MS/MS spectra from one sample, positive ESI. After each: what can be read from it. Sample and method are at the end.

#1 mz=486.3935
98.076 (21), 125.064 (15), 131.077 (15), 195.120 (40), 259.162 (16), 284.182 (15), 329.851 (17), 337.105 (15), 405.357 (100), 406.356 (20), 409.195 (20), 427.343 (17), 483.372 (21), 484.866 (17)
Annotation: Ion formula probably C31H52NO3+. This ion alone may not settle the call. Eluted at 8.0 min.

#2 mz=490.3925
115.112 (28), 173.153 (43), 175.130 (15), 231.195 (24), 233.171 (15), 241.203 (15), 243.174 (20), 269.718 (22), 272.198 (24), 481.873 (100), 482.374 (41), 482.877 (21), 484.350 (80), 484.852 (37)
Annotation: Ion formula probably C30H52NO4+. This scan alone may not settle the call. Much of the strong signal is not assigned to this ion. Eluted at 8.1 min.

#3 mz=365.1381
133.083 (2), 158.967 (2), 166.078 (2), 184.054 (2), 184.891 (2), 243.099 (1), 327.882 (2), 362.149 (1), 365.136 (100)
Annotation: Ion formula probably C20H22NaO5+. This scan alone may not settle the call. Eluted at 8.7 min.

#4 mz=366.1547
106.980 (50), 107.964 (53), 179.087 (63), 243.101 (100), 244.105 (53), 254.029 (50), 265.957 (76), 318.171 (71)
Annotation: Ion formula probably C16H25NNaO7+. This ion alone may not settle the call. Eluted at 9.5 min.

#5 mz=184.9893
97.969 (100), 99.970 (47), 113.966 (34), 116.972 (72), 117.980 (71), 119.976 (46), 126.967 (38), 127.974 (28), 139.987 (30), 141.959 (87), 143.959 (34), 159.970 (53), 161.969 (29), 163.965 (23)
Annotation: Likely inorganic or metal-containing ion. Eluted at 9.9 min.

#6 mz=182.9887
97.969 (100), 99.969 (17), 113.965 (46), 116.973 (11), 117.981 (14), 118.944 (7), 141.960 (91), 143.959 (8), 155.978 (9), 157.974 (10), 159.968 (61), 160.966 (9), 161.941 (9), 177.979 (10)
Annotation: Likely inorganic or metal-containing ion. Eluted at 10.0 min.

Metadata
Source: Homo sapiens
Instrument: maXis
Material: skin swab
Data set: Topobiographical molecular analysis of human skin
